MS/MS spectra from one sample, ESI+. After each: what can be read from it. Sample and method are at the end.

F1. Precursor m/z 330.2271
95.049 / 0.26 "C6H7O+"
95.086 / 0.19 "C7H11+"
109.065 / 0.29 "C7H9O+"
111.044 / 0.20 "C6H7O2+"
121.101 / 0.21 "C9H13+"
123.081 / 0.19 "C8H11O+"
165.091 / 0.26 "C10H13O2+"
231.174 / 0.24 "C16H23O+ loss of CH9NO4"
249.185 / 0.27 "C16H25O2+ loss of CH7NO3"
259.169 / 0.33 "C17H23O2+ loss of H9NO3"
263.164 / 0.38 "C16H23O3+ loss of CH9NO2"
277.179 / 1.00 "C17H25O3+ loss of 2 H2O + NH3"
278.183 / 0.28
295.190 / 0.33 "C17H27O4+ loss of H2O + NH3"
Assignment: Best ion formula, uncertain: C17H32NO5+. Estimated probability 0.84. Eluted at 7.8 min.

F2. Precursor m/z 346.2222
85.065 / 0.32 "C5H9O+"
97.065 / 0.23 "C6H9O+"
107.086 / 0.27 "C8H11+"
121.101 / 0.24 "C9H13+"
123.081 / 0.24 "C8H11O+"
127.076 / 0.26 "C7H11O2+"
215.144 / 0.27 "C15H19O+"
233.153 / 0.51 "C15H21O2+"
251.164 / 0.29 "C15H23O3+ loss of C2H9NO3"
261.148 / 1.00 "C16H21O3+ loss of CH11NO3"
279.159 / 0.72 "C16H23O4+ loss of CH9NO2"
280.161 / 0.27
293.176 / 0.57 "C17H25O4+ loss of 2 H2O + NH3"
329.174 / 0.37
Assignment: Best ion formula, uncertain: C17H32NO6+. Estimated probability 0.57. Eluted at 7.8 min.

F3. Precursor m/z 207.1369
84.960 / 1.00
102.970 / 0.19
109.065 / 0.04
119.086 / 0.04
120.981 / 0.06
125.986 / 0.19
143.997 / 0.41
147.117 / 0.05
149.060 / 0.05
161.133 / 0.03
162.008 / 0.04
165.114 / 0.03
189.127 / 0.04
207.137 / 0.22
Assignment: Best ion formula, uncertain: C11H20NaO2+. Another ion of the same compound would help confirm this. Much of the strong signal is not assigned to this ion. Eluted at 7.6 min.

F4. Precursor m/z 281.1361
81.070 / 0.02 "C6H9+"
89.060 / 0.03 "C4H9O2+"
95.049 / 0.02 "C6H7O+"
101.096 / 0.06 "C6H13O+"
107.086 / 0.02 "C8H11+"
117.055 / 0.19 "C5H9O3+"
119.086 / 0.03 "C9H11+"
121.101 / 0.02 "C9H13+"
161.081 / 0.04 "C7H13O4+"
185.132 / 0.02
235.169 / 0.03
245.154 / 0.02
263.164 / 0.08
281.136 / 1.00 "C13H22NaO5+ (precursor)"
Assignment: Best ion formula, uncertain: C13H22NaO5+. Another ion of the same compound would help confirm this. Estimated probability 0.86. Eluted at 7.6 min.

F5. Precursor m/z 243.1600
91.054 / 0.22 "C7H7+"
95.049 / 0.37 "C6H7O+"
105.070 / 0.14 "C8H9+"
107.086 / 0.13 "C8H11+"
119.086 / 0.13 "C9H11+"
133.101 / 1.00 "C10H13+"
134.104 / 0.14
147.117 / 0.21 "C11H15+ loss of C2H8O4"
151.112 / 0.31 "C10H15O+ loss of C3H8O3"
161.096 / 0.41 "C11H13O+ loss of C2H10O3"
179.107 / 0.71 "C11H15O2+ loss of C2H8O2"
193.122 / 0.30 "C12H17O2+ loss of CH6O2"
209.154 / 0.26
211.133 / 0.39 "C12H19O3+ loss of CH4O"
Assignment: C13H23O4+; most likely C13H22O4 as [M+H]+. No structure assigned. Estimated probability 0.88. Eluted at 7.6 min.
Structure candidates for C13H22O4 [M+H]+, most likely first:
  dimethyl undec-3-enedioate, COC(=O)CC=CCCCCCCC(=O)OC: 0.20
  dimethyl 5-methylidenedecanedioate, C=C(CCCCC(=O)OC)CCCC(=O)OC: 0.03
  other: 0.77

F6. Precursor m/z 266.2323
99.081 / 0.09 "C6H11O+"
101.096 / 0.21 "C6H13O+"
115.112 / 0.82 "C7H15O+"
116.115 / 0.09
117.091 / 1.00 "C6H13O2+"
118.094 / 0.08
163.112 / 0.07
173.154 / 0.59 "C10H21O2+ loss of C3H11NO2"
174.157 / 0.11
175.133 / 0.13
231.139 / 0.07
249.150 / 0.10
249.206 / 0.59 "C13H29O4+ loss of NH3"
250.210 / 0.13
Assignment: [M+NH4]+ of C13H28O4; a weak lead is Tri(propylene glycol) butyl ether, CCCCOCC(C)OCC(C)OCC(C)O or something close to it. Likely class: Organooxygen compounds. Estimated probability 0.50. Eluted at 7.9 min.
Structure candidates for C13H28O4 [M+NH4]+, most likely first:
  3-[3-(3-butoxypropoxy)propoxy]propan-1-ol, CCCCOCCCOCCCOCCCO: 0.07
  Tri(propylene glycol) butyl ether, CCCCOCC(C)OCC(C)OCC(C)O: 0.05
  other: 0.88

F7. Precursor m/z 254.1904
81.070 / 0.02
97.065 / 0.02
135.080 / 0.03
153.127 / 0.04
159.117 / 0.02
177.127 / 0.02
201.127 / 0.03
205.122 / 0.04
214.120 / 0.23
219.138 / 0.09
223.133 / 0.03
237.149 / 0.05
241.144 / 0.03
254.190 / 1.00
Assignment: Small ions: 159.117 C12H15+, 81.070 C6H9+. No formula scored well. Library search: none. Eluted at 7.7 min.

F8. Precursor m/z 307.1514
81.070 / 0.01 "C6H9+"
95.049 / 0.01 "C6H7O+"
95.086 / 0.01 "C7H11+"
99.044 / 0.01 "C5H7O2+"
101.060 / 0.01 "C5H9O2+"
109.101 / 0.01 "C8H13+"
133.101 / 0.01 "C10H13+"
135.080 / 0.01 "C9H11O+"
145.101 / 0.01 "C11H13+"
247.133 / 0.01 "C15H19O3+ loss of H5NaO2"
271.169 / 0.01
289.178 / 0.03
290.184 / 0.01
307.151 / 1.00 "C15H24NaO5+ (precursor)"
Assignment: Best ion formula, uncertain: C15H24NaO5+. Estimated probability 0.67. Eluted at 7.6 min.
Structure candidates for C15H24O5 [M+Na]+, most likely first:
  CC1CCC2C(C)(CO)OC3OC4(C)CCC1C32OO4: 0.18
  Dihydroartemisinin, CC1CCC2C(C)C(O)OC3OC4(C)CCC1C32OO4: 0.06
  other: 0.76

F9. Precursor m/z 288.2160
90.977 / 0.74
95.086 / 0.42 "C7H11+"
97.065 / 0.45 "C6H9O+"
109.101 / 0.42 "C8H13+"
111.044 / 0.35 "C6H7O2+"
111.081 / 0.97 "C7H11O+"
115.075 / 0.91 "C6H11O2+"
129.091 / 1.00 "C7H13O2+"
133.101 / 0.37 "C10H13+"
143.070 / 0.85 "C7H11O3+"
175.097 / 0.57 "C8H15O4+"
221.154 / 0.53 "C14H21O2+ loss of CH9NO2"
253.180 / 0.55 "C15H25O3+ loss of H2O + NH3"
270.221 / 0.54
Assignment: Best ion formula, uncertain: C15H30NO4+. Estimated probability 0.59. Eluted at 7.8 min.

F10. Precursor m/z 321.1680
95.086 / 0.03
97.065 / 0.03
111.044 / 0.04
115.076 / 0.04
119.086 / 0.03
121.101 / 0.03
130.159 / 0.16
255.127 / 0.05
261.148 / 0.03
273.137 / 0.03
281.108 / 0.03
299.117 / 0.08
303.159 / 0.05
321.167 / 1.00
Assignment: Neutral losses: H2O to 303.159, C2H4O2 to 261.148. Small ions: 130.159 C8H20N+, 121.101 C9H13+, 119.086 C9H11+, 115.076 C6H11O2+, 97.065 C6H9O+, 95.086 C7H11+. No formula scored well. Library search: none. Eluted at 7.8 min.

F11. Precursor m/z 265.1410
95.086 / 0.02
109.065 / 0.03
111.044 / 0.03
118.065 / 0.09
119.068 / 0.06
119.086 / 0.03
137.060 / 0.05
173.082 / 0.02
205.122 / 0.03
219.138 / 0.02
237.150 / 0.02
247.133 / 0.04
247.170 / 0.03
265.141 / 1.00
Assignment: Small ions: 118.065 C8H8N+, 111.044 C6H7O2+, 95.086 C7H11+. No formula scored well. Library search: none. Eluted at 7.6 min.

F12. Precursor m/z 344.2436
81.070 / 0.73 "C6H9+"
95.049 / 0.67 "C6H7O+"
95.086 / 0.77 "C7H11+"
109.101 / 0.73 "C8H13+"
111.044 / 0.67 "C6H7O2+"
119.086 / 0.80 "C9H11+"
121.101 / 0.69 "C9H13+"
123.080 / 0.74 "C8H11O+"
137.096 / 0.68 "C9H13O+"
141.091 / 0.62 "C8H13O2+"
179.106 / 0.74 "C11H15O2+"
249.148 / 1.00 "C15H21O3+ loss of C3H13NO2"
291.194 / 0.85 "C18H27O3+ loss of 2 H2O + NH3"
307.114 / 0.64
Assignment: Best ion formula, uncertain: C18H34NO5+. Estimated probability 0.85. Eluted at 7.6 min.

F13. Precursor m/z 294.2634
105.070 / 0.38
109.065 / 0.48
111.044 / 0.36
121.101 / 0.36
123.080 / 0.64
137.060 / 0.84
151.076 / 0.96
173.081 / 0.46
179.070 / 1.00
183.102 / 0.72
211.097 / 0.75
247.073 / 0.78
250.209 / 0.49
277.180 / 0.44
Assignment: The ion is C15H36NO4+. This scan alone may not settle the call. Eluted at 7.9 min.

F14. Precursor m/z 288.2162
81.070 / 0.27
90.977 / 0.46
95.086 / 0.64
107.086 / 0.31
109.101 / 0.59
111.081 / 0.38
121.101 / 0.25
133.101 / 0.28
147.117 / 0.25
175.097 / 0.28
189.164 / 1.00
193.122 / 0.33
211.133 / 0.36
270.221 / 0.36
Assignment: Small ions: 111.081 C7H11O+, 109.101 C8H13+, 95.086 C7H11+, 81.070 C6H9+. Candidate ion formulas, none certain: C15H30NO4+ (77% of fragment height). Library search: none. Eluted at 7.5 min.

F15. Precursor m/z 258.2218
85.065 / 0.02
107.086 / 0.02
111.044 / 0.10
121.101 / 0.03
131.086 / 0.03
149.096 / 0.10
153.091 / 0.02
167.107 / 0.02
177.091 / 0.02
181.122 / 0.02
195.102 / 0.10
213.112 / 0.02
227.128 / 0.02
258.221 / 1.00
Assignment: Small ions: 131.086 C10H11+, 121.101 C9H13+, 107.086 C8H11+. No formula scored well. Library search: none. Eluted at 7.6 min.

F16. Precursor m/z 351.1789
81.070 / 0.03 "C6H9+"
89.060 / 0.04 "C4H9O2+"
105.070 / 0.03 "C8H9+"
107.086 / 0.05 "C8H11+"
109.065 / 0.03 "C7H9O+"
119.086 / 0.04 "C9H11+"
171.117 / 0.04 "C13H15+"
229.144 / 0.04 "C12H21O4+"
289.179 / 0.04 "C18H25O3+ loss of CH2O3"
315.158 / 0.03 "C19H23O4+ loss of 2 H2O"
317.174 / 0.04
333.169 / 0.05 "C19H25O5+ loss of H2O"
335.186 / 0.05
351.178 / 1.00 "C19H27O6+ (precursor)"
Assignment: Best ion formula, uncertain: C19H27O6+. Estimated probability 0.57. Eluted at 7.6 min.

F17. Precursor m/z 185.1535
81.070 / 0.33 "C6H9+"
83.086 / 0.18 "C6H11+"
84.960 / 0.67
85.065 / 0.40 "C5H9O+"
93.070 / 0.41 "C7H9+ loss of C4H12O2"
95.086 / 0.45 "C7H11+ loss of C4H10O2"
107.086 / 0.40 "C8H11+ loss of C3H10O2"
109.101 / 1.00 "C8H13+ loss of C3H8O2"
121.101 / 0.22 "C9H13+ loss of C2H8O2"
123.117 / 0.18 "C9H15+ loss of C2H6O2"
149.133 / 0.44 "C11H17+ loss of 2 H2O"
167.007 / 0.20
167.143 / 0.26 "C11H19O+ loss of H2O"
185.154 / 0.49 "C11H21O2+ (precursor)"
Assignment: C11H21O2+; most likely C11H20O2 as [M+H]+. No structure assigned. Estimated probability 0.89. Eluted at 7.7 min.

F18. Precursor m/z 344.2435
81.070 / 0.31 "C6H9+"
93.070 / 0.26 "C7H9+"
95.049 / 0.33 "C6H7O+"
95.086 / 0.43 "C7H11+"
111.044 / 0.23 "C6H7O2+"
119.086 / 0.23 "C9H11+"
121.101 / 0.25 "C9H13+"
133.101 / 0.23 "C10H13+"
137.096 / 0.25 "C9H13O+"
249.149 / 0.33 "C15H21O3+ loss of C3H13NO2"
273.186 / 0.30 "C18H25O2+ loss of H9NO3"
281.175 / 0.28 "C16H25O4+ loss of C2H9NO"
291.195 / 1.00 "C18H27O3+ loss of 2 H2O + NH3"
292.198 / 0.25
Assignment: Best ion formula, uncertain: C18H34NO5+. Estimated probability 0.76. Eluted at 7.7 min.

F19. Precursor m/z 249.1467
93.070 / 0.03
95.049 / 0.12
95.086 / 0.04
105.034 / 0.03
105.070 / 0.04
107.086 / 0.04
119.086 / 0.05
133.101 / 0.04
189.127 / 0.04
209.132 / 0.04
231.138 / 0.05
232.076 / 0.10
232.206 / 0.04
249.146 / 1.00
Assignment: Neutral losses: C2H4O2 to 189.127. Small ions: 133.101 C10H13+, 119.086 C9H11+, 107.086 C8H11+, 105.070 C8H9+, 95.086 C7H11+, 93.070 C7H9+. No formula scored well. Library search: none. Eluted at 7.6 min.

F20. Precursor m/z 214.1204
81.070 / 0.90 "C6H9+"
85.065 / 0.52 "C5H9O+"
91.054 / 0.40 "C7H7+"
95.086 / 0.74 "C7H11+"
105.070 / 0.44 "C8H9+"
109.101 / 0.59 "C8H13+"
113.060 / 0.91
119.086 / 0.86 "C9H11+ loss of C3H6NNaO"
133.101 / 0.84 "C10H13+ loss of C2H4NNaO"
137.096 / 0.70 "C9H13O+ loss of C3H4NNa"
147.117 / 0.53 "C11H15+ loss of CH2NNaO"
151.112 / 0.50 "C10H15O+ loss of C2H2NNa"
165.091 / 0.42
214.120 / 1.00 "C12H17NNaO+ (precursor)"
Assignment: C12H17NNaO+; most likely C12H17NO as [M+Na]+. No structure assigned. Another ion of the same compound would help confirm this. Estimated probability 0.80. Eluted at 7.7 min.

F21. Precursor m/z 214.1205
81.070 / 0.10 "C6H9+"
83.086 / 0.08 "C6H11+"
91.054 / 0.18 "C7H7+"
93.070 / 0.07 "C7H9+"
95.086 / 0.13 "C7H11+"
105.070 / 0.11 "C8H9+"
107.085 / 0.13 "C8H11+"
109.101 / 0.28 "C8H13+"
119.086 / 0.11 "C9H11+ loss of C3H6NNaO"
133.101 / 1.00 "C10H13+ loss of C2H4NNaO"
137.096 / 0.09 "C9H13O+ loss of C3H4NNa"
151.112 / 0.59 "C10H15O+ loss of C2H2NNa"
161.096 / 0.19 "C11H13O+ loss of CH4NNa"
179.107 / 0.10
Assignment: C12H17NNaO+; most likely C12H17NO as [M+Na]+. No structure assigned. Another ion of the same compound would help confirm this. Estimated probability 0.89. Eluted at 7.9 min.

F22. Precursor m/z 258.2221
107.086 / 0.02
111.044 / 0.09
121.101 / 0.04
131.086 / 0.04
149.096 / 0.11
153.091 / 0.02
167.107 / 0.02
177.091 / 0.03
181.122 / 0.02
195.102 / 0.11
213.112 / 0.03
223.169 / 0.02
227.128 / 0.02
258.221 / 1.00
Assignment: Small ions: 131.086 C10H11+, 121.101 C9H13+, 107.086 C8H11+. No formula scored well. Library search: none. Eluted at 7.7 min.

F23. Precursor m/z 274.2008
81.070 / 0.15 "C6H9+"
83.086 / 0.14 "C6H11+"
85.065 / 0.23 "C5H9O+"
95.086 / 0.26 "C7H11+"
97.101 / 0.31 "C7H13+"
99.044 / 0.16 "C5H7O2+"
123.080 / 0.13 "C8H11O+"
125.096 / 0.52 "C8H13O+"
133.101 / 0.13 "C10H13+"
143.107 / 0.13 "C8H15O2+"
147.117 / 0.16 "C11H15+"
225.149 / 1.00 "C13H21O3+ loss of CH7NO"
226.152 / 0.16
239.164 / 0.27 "C14H23O3+ loss of H2O + NH3"
Assignment: Best ion formula, uncertain: C14H28NO4+. Estimated probability 0.81. Eluted at 7.9 min.
Structure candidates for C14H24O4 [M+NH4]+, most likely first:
  dimethyl (E)-dodec-2-enedioate, COC(=O)C=CCCCCCCCCC(=O)OC: 0.12
  other: 0.88

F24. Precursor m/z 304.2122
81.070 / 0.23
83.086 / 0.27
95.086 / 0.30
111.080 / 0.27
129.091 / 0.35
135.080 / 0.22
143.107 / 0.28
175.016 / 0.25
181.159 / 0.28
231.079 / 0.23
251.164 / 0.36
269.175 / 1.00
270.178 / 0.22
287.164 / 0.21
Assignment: Neutral losses: H2O + NH3 to 269.175. Small ions: 95.086 C7H11+, 83.086 C6H11+, 81.070 C6H9+. Candidate ion formulas, none certain: C15H30NO5+ (82% of fragment height). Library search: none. Eluted at 7.8 min.

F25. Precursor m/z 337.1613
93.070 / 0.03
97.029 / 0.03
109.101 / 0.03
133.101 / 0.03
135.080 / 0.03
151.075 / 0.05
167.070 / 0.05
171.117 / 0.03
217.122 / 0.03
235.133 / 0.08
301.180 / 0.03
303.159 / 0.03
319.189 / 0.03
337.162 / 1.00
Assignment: Small ions: 171.117 C13H15+, 133.101 C10H13+, 109.101 C8H13+, 97.029 C5H5O2+, 93.070 C7H9+. No formula scored well. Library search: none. Eluted at 7.7 min.

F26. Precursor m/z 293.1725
81.070 / 0.05 "C6H9+"
95.086 / 0.04 "C7H11+"
107.086 / 0.05 "C8H11+"
109.065 / 0.04 "C7H9O+"
119.086 / 0.04 "C9H11+"
137.060 / 0.04 "C8H9O2+"
140.038 / 0.06
163.076 / 0.04
171.138 / 0.09 "C10H19O2+"
215.143 / 0.04 "C15H19O+ loss of H7NaO3"
231.137 / 0.04
261.148 / 0.04
275.164 / 0.08
293.172 / 1.00 "C15H26NaO4+ (precursor)"
Assignment: C15H26NaO4+; most likely C15H26O4 as [M+Na]+. No structure assigned. Another ion of the same compound would help confirm this. Estimated probability 0.85. Eluted at 7.7 min.

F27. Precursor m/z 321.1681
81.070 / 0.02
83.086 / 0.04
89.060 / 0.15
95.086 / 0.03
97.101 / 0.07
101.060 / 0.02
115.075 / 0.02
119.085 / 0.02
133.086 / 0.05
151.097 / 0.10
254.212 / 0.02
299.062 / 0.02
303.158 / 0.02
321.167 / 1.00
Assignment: Neutral losses: H2O to 303.158. Candidate ion formulas, none certain: C18H25O5+ (92% of fragment height). If right, neutral C18H24O5, [M+H]+. Under C18H25O5+: main product ions: 303.158 C18H23O4+, 151.097 C6H15O4+, 119.085 C9H11+, 115.075 C6H11O2+, 101.060 C5H9O2+, 97.101 C7H13+, 95.086 C7H11+, 83.086 C6H11+, 81.070 C6H9+. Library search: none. Eluted at 7.9 min.

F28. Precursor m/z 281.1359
81.070 / 0.02 "C6H9+"
93.070 / 0.02 "C7H9+"
95.049 / 0.03 "C6H7O+"
95.086 / 0.01 "C7H11+"
97.065 / 0.02 "C6H9O+"
107.085 / 0.02 "C8H11+"
121.101 / 0.02 "C9H13+"
149.096 / 0.02 "C10H13O+"
151.076 / 0.02 "C9H11O2+"
235.170 / 0.04
245.153 / 0.02
263.164 / 0.08
264.167 / 0.02
281.136 / 1.00 "C13H22NaO5+ (precursor)"
Assignment: Best ion formula, uncertain: C13H22NaO5+. Another ion of the same compound would help confirm this. Estimated probability 0.63. Eluted at 7.7 min.

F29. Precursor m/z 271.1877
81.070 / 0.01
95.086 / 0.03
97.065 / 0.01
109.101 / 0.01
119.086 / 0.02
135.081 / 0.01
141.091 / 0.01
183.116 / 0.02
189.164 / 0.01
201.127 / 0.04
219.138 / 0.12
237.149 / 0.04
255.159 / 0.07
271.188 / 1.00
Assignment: The ion is C13H28NaO4+. Another ion of the same compound would help confirm this. Eluted at 7.8 min.

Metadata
Source given for the study: environmental samples
MS platform: Q Exactive
Preparation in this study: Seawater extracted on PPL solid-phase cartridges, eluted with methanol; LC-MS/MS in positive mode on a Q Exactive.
Material: seawater dissolved organic matter
Extract: PPL solid-phase extraction
Method: positive mode
Title: Marine DOM Hawaii K-Bay Survey
